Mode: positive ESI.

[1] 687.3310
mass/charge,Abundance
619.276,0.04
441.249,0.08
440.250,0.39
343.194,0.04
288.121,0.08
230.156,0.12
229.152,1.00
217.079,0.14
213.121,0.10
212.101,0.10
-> Unknown. Observed at 4.0 min.

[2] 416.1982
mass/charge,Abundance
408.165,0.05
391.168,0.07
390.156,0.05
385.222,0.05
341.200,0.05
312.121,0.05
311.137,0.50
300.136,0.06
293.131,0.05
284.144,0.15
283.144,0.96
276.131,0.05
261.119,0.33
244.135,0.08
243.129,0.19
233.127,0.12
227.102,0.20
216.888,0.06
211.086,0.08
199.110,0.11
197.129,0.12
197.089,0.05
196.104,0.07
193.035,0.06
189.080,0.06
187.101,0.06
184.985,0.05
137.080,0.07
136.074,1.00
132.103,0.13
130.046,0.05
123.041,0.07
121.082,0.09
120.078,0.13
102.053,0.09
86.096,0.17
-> Small ions: 102.053 C4H8NO2+, 86.096 C5H12N+. Observed at 4.2 min.

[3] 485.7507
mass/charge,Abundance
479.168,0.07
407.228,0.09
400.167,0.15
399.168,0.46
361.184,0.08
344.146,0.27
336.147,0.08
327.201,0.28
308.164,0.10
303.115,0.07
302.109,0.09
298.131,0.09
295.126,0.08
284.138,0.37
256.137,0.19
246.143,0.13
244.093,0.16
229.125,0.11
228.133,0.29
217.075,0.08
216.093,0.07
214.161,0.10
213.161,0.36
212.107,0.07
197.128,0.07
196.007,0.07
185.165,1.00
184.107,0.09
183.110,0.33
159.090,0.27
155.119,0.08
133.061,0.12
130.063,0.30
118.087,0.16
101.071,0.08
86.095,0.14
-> Small ions: 118.087 C5H12NO2+, 101.071 C4H9N2O+, 86.095 C5H12N+. Observed at 4.0 min.

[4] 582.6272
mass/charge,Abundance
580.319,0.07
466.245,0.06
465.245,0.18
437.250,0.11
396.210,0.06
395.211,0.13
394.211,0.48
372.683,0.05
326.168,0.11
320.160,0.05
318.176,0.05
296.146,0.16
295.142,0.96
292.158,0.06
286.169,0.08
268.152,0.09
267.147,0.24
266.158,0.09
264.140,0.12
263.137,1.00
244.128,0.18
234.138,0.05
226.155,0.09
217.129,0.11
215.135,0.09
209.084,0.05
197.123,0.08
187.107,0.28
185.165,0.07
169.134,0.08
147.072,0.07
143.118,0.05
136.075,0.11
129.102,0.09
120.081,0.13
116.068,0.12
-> Small ions: 169.134 C9H17N2O+, 143.118 C7H15N2O+, 116.068 C5H10NO2+. Observed at 3.8 min.

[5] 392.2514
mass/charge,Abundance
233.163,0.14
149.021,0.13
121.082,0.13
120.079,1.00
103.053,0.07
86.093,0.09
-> [M+H]+ of C21H33N3O4; a weak lead is Phe-Leu-Ile, CCC(C)C(NC(=O)C(CC(C)C)NC(=O)C(N)Cc1ccccc1)C(=O)O or something close to it. Class: Polypeptides. Observed at 4.1 min.
Peak assignments: 103.053 C8H7+ | 120.079 C8H10N+ | 149.021 C8H5O3+ | 233.163 C14H21N2O+ (loss of C7H13NO3)

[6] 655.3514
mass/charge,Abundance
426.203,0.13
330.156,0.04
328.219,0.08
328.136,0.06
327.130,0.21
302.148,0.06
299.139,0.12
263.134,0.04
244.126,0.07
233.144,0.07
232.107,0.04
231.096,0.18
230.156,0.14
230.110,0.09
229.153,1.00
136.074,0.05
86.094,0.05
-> Likely formula C34H47N5O8 ([M+H]+, ion C34H48N5O8+). Class: Carboxylic acids and derivatives. What was isolated is the M+1 isotope of that ion. Observed at 3.9 min.

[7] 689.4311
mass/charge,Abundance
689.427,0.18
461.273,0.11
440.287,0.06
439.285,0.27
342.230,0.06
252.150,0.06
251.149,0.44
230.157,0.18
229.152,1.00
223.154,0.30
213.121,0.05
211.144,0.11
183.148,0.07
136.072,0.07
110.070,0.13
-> Likely formula C34H56N8O7 ([M+H]+, ion C34H57N8O7+). Observed at 3.9 min.
Chance of each structure for C34H56N8O7 [M+H]+: CC(C)CC(NC(=O)C1CCCN1C(=O)C(CC(C)C)NC(=O)C1CCCN1C(=O)C(CC(C)C)NC(=O)C(N)Cc1cnc[nH]1)C(=O)O, p=28% | something else, p=72%
Peak assignments: 110.070 C5H8N3+ | 183.148 C10H19N2O+ | 213.121 C10H17N2O3+ | 342.230 C12H32N5O6+ | 689.427 precursor

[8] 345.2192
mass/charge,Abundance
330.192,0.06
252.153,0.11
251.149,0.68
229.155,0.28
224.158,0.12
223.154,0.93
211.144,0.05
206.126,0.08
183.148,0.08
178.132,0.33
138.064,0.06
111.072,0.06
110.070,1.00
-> Probably not a sample metabolite as such: magnesium adduct ion, MgC13H34N2O5Na+. Observed at 3.9 min.

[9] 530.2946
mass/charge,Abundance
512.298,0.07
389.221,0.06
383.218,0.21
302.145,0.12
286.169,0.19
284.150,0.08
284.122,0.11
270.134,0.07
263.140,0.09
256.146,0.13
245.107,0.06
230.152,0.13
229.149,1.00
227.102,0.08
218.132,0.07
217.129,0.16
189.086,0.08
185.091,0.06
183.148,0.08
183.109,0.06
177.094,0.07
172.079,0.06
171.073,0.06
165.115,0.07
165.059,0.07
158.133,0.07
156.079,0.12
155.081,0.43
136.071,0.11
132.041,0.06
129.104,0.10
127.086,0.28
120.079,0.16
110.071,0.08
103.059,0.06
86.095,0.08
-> [M+H]+ of C27H39N5O6; a weak lead is CCC(C)C(NC(=O)C1CCCN1C(=O)CNC(=O)C1CCCN1C(=O)C(N)Cc1ccccc1)C(=O)O or something close to it. Class: Polypeptides. This scan alone may not settle the call. Observed at 3.9 min.
Chance of each structure for C27H39N5O6 [M+H]+: CCC(C)C(NC(=O)C1CCCN1C(=O)CNC(=O)C1CCCN1C(=O)C(N)Cc1ccccc1)C(=O)O, p=33% | CC(C)CC(NC(=O)C1CCCN1C(=O)CNC(=O)C1CCCN1C(=O)C(N)Cc1ccccc1)C(=O)O (in silico), p=7% | CCC(C)C(NC(=O)C1CCCN1C(=O)C(Cc1ccccc1)NC(=O)C1CCCN1C(=O)CN)C(=O)O, p=3% | something else, p=57%
Peak assignments: 86.095 C5H12N+ | 110.071 C5H8N3+ | 120.079 C8H10N+ | 127.086 C6H11N2O+ | 136.071 C3H10N3O3+ | 155.081 C7H11N2O2+ | 156.079 C11H10N+ | 183.109 C4H15N4O4+ | 183.148 C10H19N2O+ | 185.091 C8H13N2O3+ | 189.086 C7H13N2O4+ | 245.107 C17H13N2+ | 256.146 C8H22N3O6+ | 263.140 C19H19O+ | 286.169 C8H24N5O6+ | 389.221 C25H29N2O2+ (loss of C2H11N3O4)

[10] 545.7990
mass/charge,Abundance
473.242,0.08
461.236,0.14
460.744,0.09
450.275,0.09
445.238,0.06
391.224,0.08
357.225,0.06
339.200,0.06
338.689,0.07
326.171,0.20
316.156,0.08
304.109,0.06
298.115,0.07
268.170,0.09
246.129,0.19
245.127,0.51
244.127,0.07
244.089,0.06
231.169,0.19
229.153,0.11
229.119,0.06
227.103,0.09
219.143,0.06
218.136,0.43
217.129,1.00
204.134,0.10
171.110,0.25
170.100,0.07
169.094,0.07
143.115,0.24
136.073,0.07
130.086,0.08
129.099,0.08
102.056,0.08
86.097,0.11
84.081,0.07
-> Small ions: 102.056 C4H8NO2+, 86.097 C5H12N+, 84.081 C5H10N+. Observed at 4.0 min.

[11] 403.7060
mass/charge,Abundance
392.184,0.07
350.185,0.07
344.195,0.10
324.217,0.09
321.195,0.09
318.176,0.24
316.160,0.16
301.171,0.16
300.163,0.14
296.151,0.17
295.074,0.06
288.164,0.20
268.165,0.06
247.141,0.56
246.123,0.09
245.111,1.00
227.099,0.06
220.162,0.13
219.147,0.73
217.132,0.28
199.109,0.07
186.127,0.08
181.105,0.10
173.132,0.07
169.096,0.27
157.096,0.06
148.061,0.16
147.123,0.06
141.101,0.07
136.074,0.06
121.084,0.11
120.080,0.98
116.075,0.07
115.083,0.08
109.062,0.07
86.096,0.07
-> Small ions: 147.123 C5H15N4O+, 86.096 C5H12N+. Observed at 3.9 min.

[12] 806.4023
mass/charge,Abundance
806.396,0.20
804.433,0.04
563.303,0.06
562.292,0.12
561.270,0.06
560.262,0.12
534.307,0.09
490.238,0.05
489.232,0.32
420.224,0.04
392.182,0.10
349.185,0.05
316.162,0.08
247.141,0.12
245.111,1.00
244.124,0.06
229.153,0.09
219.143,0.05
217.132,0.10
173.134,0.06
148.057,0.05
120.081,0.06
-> [M+H]+ of C41H55N7O10; a weak lead is CC(NC(=O)C(NC(=O)C(N)Cc1ccccc1)C(C)C)C(=O)N1CCCC1C(=O)NC(Cc1ccccc1)C(=O)N1CCCC1C(=O)NC(CCC(=O)O)C(=O)O or something close to it. Class: Carboxylic acids and derivatives. Observed at 3.9 min.
Chance of each structure for C41H55N7O10 [M+H]+: CC(NC(=O)C(NC(=O)C(N)Cc1ccccc1)C(C)C)C(=O)N1CCCC1C(=O)NC(Cc1ccccc1)C(=O)N1CCCC1C(=O)NC(CCC(=O)O)C(=O)O, p=57% | something else, p=43%
Peak assignments: 120.081 C8H10N+ | 217.132 C13H17N2O+ | 219.143 C8H19N4O3+ | 229.153 C11H21N2O3+ | 247.141 C14H19N2O2+ | 316.162 C17H22N3O3+ | 806.396 precursor

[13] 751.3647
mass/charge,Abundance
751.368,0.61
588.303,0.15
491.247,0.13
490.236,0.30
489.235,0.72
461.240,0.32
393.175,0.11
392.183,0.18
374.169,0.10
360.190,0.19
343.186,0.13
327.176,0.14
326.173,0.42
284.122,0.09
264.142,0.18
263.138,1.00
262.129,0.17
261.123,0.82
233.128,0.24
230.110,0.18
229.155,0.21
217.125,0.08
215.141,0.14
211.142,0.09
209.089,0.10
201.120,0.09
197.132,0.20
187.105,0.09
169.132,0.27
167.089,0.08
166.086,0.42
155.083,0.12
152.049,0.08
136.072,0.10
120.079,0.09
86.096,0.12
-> [M+H]+ of C38H50N6O10; probably CC(C)C(NC(=O)C1CCCN1C(=O)C(N)Cc1ccc(O)cc1)C(=O)NC(CCC(=O)O)C(=O)N1CCCC1C(=O)NC(Cc1ccccc1)C(=O)O or a near isomer. Observed at 3.8 min.
Chance of each structure for C38H50N6O10 [M+H]+: CC(C)C(NC(=O)C1CCCN1C(=O)C(N)Cc1ccc(O)cc1)C(=O)NC(CCC(=O)O)C(=O)N1CCCC1C(=O)NC(Cc1ccccc1)C(=O)O, p=72% | something else, p=28%
Peak assignments: 86.096 C5H12N+ | 120.079 C8H10N+ | 152.049 C11H6N+ | 155.083 C12H11+ | 166.086 C9H12NO2+ | 169.132 C9H17N2O+ | 187.105 C8H15N2O3+ | 201.120 C9H17N2O3+ | 209.089 C10H13N2O3+ | 211.142 C11H19N2O2+ | 215.141 C15H19O+ | 217.125 C8H17N4O3+ | 229.155 C16H21O+ | 230.110 C9H16N3O4+ | 326.173 C20H24NO3+

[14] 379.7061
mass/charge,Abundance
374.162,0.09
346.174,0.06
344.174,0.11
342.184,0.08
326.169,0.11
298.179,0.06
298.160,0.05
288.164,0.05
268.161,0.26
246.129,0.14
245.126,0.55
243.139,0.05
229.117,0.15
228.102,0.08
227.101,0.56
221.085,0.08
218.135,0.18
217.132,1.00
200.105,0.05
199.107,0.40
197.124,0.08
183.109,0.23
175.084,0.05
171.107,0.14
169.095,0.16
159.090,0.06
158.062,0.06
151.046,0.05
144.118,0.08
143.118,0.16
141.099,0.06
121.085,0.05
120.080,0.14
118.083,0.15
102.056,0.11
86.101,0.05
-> Small ions: 118.083 C5H12NO2+, 102.056 C4H8NO2+. Observed at 3.9 min.

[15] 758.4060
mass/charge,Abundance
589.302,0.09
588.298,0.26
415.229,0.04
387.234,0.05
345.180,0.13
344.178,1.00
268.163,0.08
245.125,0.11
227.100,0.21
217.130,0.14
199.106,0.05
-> Likely formula C37H55N7O10 ([M+H]+, ion C37H56N7O10+). Class: Carboxylic acids and derivatives. Observed at 3.9 min.
Chance of each structure for C37H55N7O10 [M+H]+: CC(NC(=O)C(N)C(C)C)C(=O)N1CCCC1C(=O)NC(Cc1ccccc1)C(=O)N1CCCC1C(=O)NC(CCC(=O)O)C(=O)NC(C(=O)O)C(C)C (in silico), p=22% | something else, p=78%
Peak assignments: 199.106 C9H15N2O3+ | 217.130 C13H17N2O+ | 245.125 C14H17N2O2+ | 268.163 C13H22N3O3+

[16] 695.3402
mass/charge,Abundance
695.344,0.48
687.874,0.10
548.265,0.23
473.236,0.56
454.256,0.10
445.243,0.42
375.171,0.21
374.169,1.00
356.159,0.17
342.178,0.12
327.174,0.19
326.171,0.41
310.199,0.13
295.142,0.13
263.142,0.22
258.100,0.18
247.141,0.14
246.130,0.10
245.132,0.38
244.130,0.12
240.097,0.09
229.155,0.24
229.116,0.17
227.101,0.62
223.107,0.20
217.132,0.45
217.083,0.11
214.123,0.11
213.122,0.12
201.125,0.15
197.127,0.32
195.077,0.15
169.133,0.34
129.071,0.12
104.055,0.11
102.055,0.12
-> Likely formula C35H46N6O9 ([M+H]+, ion C35H47N6O9+). This scan alone may not settle the call. Observed at 4.0 min.
Chance of each structure for C35H46N6O9 [M+H]+: CC(C)C(NC(=O)C(CCC(=O)O)NC(=O)C1CCCN1C(=O)C(N)Cc1ccccc1)C(=O)NC(Cc1ccccc1)C(=O)NCC(=O)O (in silico), p=18% | something else, p=82%
Peak assignments: 102.055 C4H8NO2+ | 169.133 C9H17N2O+ | 197.127 C10H17N2O2+ | 201.125 C14H17O+ | 213.122 C10H17N2O3+ | 217.132 C13H17N2O+ | 229.155 C16H21O+ | 244.130 C15H18NO2+ | 247.141 C14H19N2O2+

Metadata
Organism: Mus musculus
MS platform: maXis
Preparation in this study: Fecal cultures exposed to bile acid conjugates, extracted, and analysed by LC-MS/MS on a Bruker maXis qTOF.
This injection: method: LC-MS maXis; dose: 50 uM; material: fecal culture; treatment: Leu-conjugated bile acid
Title: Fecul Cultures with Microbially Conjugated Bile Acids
